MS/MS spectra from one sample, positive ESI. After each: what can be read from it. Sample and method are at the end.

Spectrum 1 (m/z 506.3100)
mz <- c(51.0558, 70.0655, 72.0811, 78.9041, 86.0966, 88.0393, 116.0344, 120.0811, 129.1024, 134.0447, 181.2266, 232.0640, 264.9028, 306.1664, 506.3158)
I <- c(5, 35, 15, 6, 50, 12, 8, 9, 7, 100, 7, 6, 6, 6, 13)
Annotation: Best ion formula, uncertain: C28H44NO7+. Retention 4.1 min.
Peak assignments: 506.3158 precursor; 134.0447 C4H8NO4+; 120.0811 C8H10N+; 116.0344 C4H6NO3+; 88.0393 C3H6NO2+; 86.0966 C5H12N+; 72.0811 C4H10N+; 70.0655 C4H8N+

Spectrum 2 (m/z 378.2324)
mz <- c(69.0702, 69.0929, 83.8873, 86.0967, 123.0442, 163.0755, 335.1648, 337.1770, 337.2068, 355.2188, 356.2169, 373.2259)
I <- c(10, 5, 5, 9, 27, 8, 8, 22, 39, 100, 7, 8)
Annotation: Fragments with one fitting formula: 123.0442 C7H7O2+, 86.0967 C5H12N+, 69.0702 C5H9+. Retention 7.1 min.

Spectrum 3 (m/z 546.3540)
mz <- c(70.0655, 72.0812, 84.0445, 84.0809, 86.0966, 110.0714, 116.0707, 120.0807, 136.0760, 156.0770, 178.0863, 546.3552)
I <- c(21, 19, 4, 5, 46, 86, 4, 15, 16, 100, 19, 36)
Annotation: Likely His-CA, CC(CCC(=O)NC(Cc1cnc[nH]1)C(=O)O)C1CCC2C3C(O)CC4CC(O)CCC4(C)C3CC(O)C12C or a close isomer (C30H47N3O6, [M+H]+). Retention 3.5 min.
Ranked candidates for C30H47N3O6 [M+H]+: CC(CCC(=O)O)C1CCC2C3C(O)CC4CC(NC(Cc5cnc[nH]5)C(=O)O)CCC4(C)C3CC(O)C12C (0.21); His-CA, CC(CCC(=O)NC(Cc1cnc[nH]1)C(=O)O)C1CCC2C3C(O)CC4CC(O)CCC4(C)C3CC(O)C12C (0.06); not listed (0.73)
Peak assignments: 546.3552 precursor; 178.0863 C10H12NO2+; 156.0770 C6H10N3O2+; 136.0760 C8H10NO+; 120.0807 C8H10N+; 116.0707 C5H10NO2+; 110.0714 C5H8N3+; 86.0966 C5H12N+; 84.0809 C5H10N+; 84.0445 C4H6NO+; 72.0812 C4H10N+; 70.0655 C4H8N+

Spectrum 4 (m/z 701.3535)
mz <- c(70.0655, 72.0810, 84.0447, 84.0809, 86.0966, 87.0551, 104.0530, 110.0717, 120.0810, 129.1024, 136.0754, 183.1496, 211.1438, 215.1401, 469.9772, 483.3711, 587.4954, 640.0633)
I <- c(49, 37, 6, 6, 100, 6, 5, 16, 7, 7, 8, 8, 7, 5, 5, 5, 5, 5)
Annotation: Fragments with one fitting formula: 129.1024 C6H13N2O+, 120.0810 C8H10N+, 87.0551 C3H7N2O+, 86.0966 C5H12N+, 84.0809 C5H10N+, 84.0447 C4H6NO+, 72.0810 C4H10N+, 70.0655 C4H8N+. Formula candidates: C40H50FN4O4S+, score 0.38; C37H51F2N4O5S+, score 0.23; C40H53N4O3S2+, score 0.12. Retention 3.3 min.

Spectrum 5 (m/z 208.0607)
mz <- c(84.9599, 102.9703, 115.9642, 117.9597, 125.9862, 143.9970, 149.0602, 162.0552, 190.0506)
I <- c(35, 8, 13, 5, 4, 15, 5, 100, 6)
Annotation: Best ion formula, uncertain: C10H10NO4+. This spectrum alone may not be enough to confirm it. Retention 5.2 min.
Peak assignments: 190.0506 C10H8NO3+ (H2O lost); 162.0552 C9H8NO2+ (CH2O2 lost); 149.0602 C9H9O2+ (CHNO2 lost)

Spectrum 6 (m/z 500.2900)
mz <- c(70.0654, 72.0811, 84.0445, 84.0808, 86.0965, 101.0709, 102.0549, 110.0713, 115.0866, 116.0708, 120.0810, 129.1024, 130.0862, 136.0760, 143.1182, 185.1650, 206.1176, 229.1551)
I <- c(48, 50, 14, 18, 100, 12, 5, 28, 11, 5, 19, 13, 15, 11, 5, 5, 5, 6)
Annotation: Best ion formula, uncertain: C23H42N5O5S+. Retention 2.9 min.
Peak assignments: 229.1551 C11H21N2O3+; 206.1176 C12H16NO2+; 185.1650 C10H21N2O+; 143.1182 C7H15N2O+; 136.0760 C8H10NO+; 130.0862 C6H12NO2+; 129.1024 C6H13N2O+; 120.0810 C8H10N+; 116.0708 C5H10NO2+; 115.0866 C5H11N2O+; 110.0713 C5H8N3+; 102.0549 C4H8NO2+; 101.0709 C4H9N2O+; 86.0965 C5H12N+; 84.0808 C5H10N+; 84.0445 C4H6NO+; 72.0811 C4H10N+; 70.0654 C4H8N+

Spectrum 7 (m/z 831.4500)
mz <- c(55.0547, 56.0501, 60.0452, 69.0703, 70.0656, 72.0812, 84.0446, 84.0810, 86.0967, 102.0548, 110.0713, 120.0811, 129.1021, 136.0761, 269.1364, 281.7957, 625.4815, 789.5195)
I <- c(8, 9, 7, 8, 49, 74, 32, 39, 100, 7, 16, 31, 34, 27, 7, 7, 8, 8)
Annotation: Fragments with one fitting formula: 136.0761 C8H10NO+, 120.0811 C8H10N+, 110.0713 C5H8N3+, 102.0548 C4H8NO2+, 86.0967 C5H12N+, 84.0810 C5H10N+, 84.0446 C4H6NO+, 72.0812 C4H10N+, 70.0656 C4H8N+, 69.0703 C5H9+, 60.0452 C2H6NO+, 56.0501 C3H6N+, 55.0547 C4H7+. Retention 4.9 min.

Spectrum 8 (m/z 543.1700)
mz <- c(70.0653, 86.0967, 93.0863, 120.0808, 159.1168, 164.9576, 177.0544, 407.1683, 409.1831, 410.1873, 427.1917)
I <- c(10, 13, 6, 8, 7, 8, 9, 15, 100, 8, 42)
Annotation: Fragments with one fitting formula: 159.1168 C12H15+, 120.0808 C8H10N+, 86.0967 C5H12N+, 70.0653 C4H8N+. Retention 4.3 min.

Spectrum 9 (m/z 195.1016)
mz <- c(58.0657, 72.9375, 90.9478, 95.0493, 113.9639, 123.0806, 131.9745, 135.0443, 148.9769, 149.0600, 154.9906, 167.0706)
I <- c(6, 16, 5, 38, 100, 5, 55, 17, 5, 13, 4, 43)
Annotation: Ion C11H15O3+, likely [M+H]+ of C11H14O3; structure open. Much of the strong signal is not assigned to this ion. Retention 5.5 min.

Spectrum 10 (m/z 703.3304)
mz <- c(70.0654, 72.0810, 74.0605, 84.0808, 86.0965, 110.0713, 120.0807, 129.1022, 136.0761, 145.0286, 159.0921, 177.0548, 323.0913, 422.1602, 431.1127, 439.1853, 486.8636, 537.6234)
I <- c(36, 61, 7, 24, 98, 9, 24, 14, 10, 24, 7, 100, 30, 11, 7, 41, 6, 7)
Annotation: Best ion formula, uncertain: C38H47N4O9+. This scan alone may not settle the call. Retention 4.1 min.
Peak assignments: 439.1853 C24H27N2O6+; 431.1127 C25H19O7+; 422.1602 C24H24NO6+; 323.0913 C19H15O5+; 177.0548 C10H9O3+; 159.0921 C10H11N2+; 145.0286 C9H5O2+; 136.0761 C8H10NO+; 129.1022 C6H13N2O+; 120.0807 C8H10N+; 110.0713 C5H8N3+; 86.0965 C5H12N+; 84.0808 C5H10N+; 74.0605 C3H8NO+; 72.0810 C4H10N+; 70.0654 C4H8N+

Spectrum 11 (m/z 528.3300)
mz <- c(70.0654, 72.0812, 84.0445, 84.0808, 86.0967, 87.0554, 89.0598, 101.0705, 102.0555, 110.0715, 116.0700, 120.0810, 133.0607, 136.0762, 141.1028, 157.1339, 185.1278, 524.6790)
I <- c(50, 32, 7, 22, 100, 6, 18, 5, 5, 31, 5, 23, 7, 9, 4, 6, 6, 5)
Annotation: Fragments with one fitting formula: 157.1339 C8H17N2O+, 136.0762 C8H10NO+, 120.0810 C8H10N+, 110.0715 C5H8N3+, 102.0555 C4H8NO2+, 101.0705 C4H9N2O+, 89.0598 C4H9O2+, 87.0554 C3H7N2O+, 86.0967 C5H12N+, 84.0808 C5H10N+, 84.0445 C4H6NO+, 72.0812 C4H10N+, 70.0654 C4H8N+. Retention 3.6 min.

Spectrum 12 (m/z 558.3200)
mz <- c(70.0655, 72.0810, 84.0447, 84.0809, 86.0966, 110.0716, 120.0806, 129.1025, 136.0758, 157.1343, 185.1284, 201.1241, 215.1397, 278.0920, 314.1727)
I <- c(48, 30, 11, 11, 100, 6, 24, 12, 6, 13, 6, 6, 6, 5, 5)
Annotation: Fragments with one fitting formula: 157.1343 C8H17N2O+, 136.0758 C8H10NO+, 129.1025 C6H13N2O+, 120.0806 C8H10N+, 86.0966 C5H12N+, 84.0809 C5H10N+, 84.0447 C4H6NO+, 72.0810 C4H10N+, 70.0655 C4H8N+. Retention 3.4 min.

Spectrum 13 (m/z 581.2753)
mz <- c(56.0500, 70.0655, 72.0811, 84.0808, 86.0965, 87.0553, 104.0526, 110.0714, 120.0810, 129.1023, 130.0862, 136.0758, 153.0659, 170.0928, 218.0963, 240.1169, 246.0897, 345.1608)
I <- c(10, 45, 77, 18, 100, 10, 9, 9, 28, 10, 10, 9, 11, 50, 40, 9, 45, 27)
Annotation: Fragments with one fitting formula: 153.0659 C7H9N2O2+, 136.0758 C8H10NO+, 129.1023 C6H13N2O+, 120.0810 C8H10N+, 110.0714 C5H8N3+, 87.0553 C3H7N2O+, 86.0965 C5H12N+, 84.0808 C5H10N+, 72.0811 C4H10N+, 70.0655 C4H8N+, 56.0500 C3H6N+. Retention 3.1 min.

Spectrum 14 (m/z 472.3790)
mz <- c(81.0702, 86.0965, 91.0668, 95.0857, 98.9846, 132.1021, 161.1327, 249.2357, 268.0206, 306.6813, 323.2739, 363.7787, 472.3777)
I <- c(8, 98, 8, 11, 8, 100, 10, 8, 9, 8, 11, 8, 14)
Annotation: Formula candidates: C30H50NO3+, score 0.64. The first would be C30H49NO3 as [M+H]+. Assuming C30H50NO3+: main product ions: 323.2739 C24H35+, 161.1327 C12H17+, 132.1021 C6H14NO2+, 95.0857 C7H11+, 86.0965 C5H12N+, 81.0702 C6H9+. Retention 6.8 min.

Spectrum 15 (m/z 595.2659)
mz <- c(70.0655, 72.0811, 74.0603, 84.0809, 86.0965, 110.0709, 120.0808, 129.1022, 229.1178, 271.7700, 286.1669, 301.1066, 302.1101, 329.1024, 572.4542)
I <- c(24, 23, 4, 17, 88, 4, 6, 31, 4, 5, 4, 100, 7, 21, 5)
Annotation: Fragments with one fitting formula: 129.1022 C6H13N2O+, 120.0808 C8H10N+, 86.0965 C5H12N+, 84.0809 C5H10N+, 72.0811 C4H10N+, 70.0655 C4H8N+. Retention 4.0 min.

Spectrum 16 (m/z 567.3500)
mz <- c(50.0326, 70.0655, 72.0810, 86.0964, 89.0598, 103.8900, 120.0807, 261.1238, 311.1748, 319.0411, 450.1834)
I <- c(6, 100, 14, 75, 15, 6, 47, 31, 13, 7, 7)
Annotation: Best ion formula, uncertain: C27H47N6O7+. This ion alone may not settle the call. Retention 4.0 min.
Peak assignments: 311.1748 C19H23N2O2+; 261.1238 C14H17N2O3+; 120.0807 C8H10N+; 86.0964 C5H12N+; 72.0810 C4H10N+; 70.0655 C4H8N+

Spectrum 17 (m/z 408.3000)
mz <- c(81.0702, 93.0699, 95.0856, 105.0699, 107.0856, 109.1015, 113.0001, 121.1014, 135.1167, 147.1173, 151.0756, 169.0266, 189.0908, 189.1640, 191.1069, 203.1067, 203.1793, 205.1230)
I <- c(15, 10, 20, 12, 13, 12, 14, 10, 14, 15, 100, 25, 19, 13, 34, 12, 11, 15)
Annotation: Fragments with one fitting formula: 147.1173 C11H15+, 135.1167 C10H15+, 121.1014 C9H13+, 109.1015 C8H13+, 107.0856 C8H11+, 105.0699 C8H9+, 95.0856 C7H11+, 93.0699 C7H9+, 81.0702 C6H9+. Retention 7.7 min.

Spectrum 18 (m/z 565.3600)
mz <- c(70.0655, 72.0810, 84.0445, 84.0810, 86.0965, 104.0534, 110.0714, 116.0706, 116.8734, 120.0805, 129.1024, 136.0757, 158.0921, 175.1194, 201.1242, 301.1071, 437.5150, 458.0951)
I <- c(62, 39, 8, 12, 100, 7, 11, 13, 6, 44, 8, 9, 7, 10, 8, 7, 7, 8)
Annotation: Fragments with one fitting formula: 158.0921 C6H12N3O2+, 136.0757 C8H10NO+, 129.1024 C6H13N2O+, 120.0805 C8H10N+, 116.0706 C5H10NO2+, 110.0714 C5H8N3+, 86.0965 C5H12N+, 84.0810 C5H10N+, 84.0445 C4H6NO+, 72.0810 C4H10N+, 70.0655 C4H8N+. Formula candidates: C29H49N4O7+, score 0.14. Retention 3.6 min.

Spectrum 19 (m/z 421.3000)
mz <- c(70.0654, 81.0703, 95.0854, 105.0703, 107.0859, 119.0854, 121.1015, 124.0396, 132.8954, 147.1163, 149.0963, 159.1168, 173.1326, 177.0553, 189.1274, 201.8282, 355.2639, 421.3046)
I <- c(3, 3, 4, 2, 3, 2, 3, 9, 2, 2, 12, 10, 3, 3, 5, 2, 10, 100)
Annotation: Fragments with one fitting formula: 173.1326 C13H17+, 159.1168 C12H15+, 149.0963 C10H13O+, 147.1163 C11H15+, 124.0396 C6H6NO2+, 121.1015 C9H13+, 119.0854 C9H11+, 107.0859 C8H11+, 105.0703 C8H9+, 95.0854 C7H11+, 81.0703 C6H9+, 70.0654 C4H8N+. Retention 4.5 min.

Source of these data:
Source: Mus musculus
Instrument: Q Exactive
This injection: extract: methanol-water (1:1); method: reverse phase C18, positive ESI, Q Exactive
Dataset: ABX 3D Mouse Plates 1-16
Accession: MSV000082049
